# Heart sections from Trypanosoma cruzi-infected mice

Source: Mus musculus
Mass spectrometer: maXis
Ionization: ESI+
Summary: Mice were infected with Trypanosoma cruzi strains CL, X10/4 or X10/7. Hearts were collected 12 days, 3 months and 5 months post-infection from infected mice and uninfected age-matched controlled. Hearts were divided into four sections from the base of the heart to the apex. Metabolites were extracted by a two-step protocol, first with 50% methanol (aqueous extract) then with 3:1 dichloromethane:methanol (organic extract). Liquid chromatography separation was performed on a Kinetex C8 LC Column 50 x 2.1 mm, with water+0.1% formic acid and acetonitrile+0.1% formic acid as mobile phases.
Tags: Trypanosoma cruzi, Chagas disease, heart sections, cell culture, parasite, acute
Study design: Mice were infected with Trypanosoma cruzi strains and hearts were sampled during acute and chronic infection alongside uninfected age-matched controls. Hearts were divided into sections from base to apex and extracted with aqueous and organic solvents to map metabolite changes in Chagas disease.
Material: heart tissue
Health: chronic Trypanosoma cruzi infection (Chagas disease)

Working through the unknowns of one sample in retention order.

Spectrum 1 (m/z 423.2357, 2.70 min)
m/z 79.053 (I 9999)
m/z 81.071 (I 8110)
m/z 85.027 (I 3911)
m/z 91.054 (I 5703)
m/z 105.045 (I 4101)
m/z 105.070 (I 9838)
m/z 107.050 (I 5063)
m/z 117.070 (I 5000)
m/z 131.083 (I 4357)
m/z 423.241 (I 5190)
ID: Best ion formula, uncertain: C23H35O7+. This ion alone may not settle the call.
Peak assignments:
- 423.241 = precursor
- 117.070 = C9H9+
- 107.050 = C7H7O+
- 105.070 = C8H9+
- 91.054 = C7H7+
- 85.027 = C4H5O2+
- 81.071 = C6H9+
- 79.053 = C6H7+

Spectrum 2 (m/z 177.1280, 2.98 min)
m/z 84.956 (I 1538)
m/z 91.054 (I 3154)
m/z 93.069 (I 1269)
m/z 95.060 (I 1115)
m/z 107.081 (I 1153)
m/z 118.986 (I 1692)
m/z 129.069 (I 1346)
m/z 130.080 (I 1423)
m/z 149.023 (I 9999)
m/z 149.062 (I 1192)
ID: Best ion formula, uncertain: C12H17O+. This ion alone may not settle the call. Much of the strong signal is not assigned to this ion.

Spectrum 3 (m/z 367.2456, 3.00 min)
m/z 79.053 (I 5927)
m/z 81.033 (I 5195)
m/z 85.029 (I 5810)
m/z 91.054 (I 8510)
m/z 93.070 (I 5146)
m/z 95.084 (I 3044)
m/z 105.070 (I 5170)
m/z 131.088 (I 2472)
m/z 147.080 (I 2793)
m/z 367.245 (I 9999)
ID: Best ion formula, uncertain: C21H35O5+.
Peak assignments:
- 367.245 = precursor
- 147.080 = C10H11O+
- 105.070 = C8H9+
- 95.084 = C7H11+
- 93.070 = C7H9+
- 91.054 = C7H7+
- 85.029 = C4H5O2+
- 81.033 = C5H5O+
- 79.053 = C6H7+

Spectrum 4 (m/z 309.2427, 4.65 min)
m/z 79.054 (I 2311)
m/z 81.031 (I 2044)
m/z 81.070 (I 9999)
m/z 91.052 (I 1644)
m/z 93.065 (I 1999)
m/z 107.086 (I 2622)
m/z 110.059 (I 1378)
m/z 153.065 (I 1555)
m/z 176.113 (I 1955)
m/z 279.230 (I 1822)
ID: The ion is C19H33O3+. A better scan would help confirm this.

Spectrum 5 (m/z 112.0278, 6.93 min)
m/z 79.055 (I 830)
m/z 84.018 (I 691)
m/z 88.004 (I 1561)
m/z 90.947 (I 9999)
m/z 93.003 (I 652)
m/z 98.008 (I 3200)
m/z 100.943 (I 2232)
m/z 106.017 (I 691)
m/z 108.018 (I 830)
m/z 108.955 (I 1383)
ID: Unassigned.
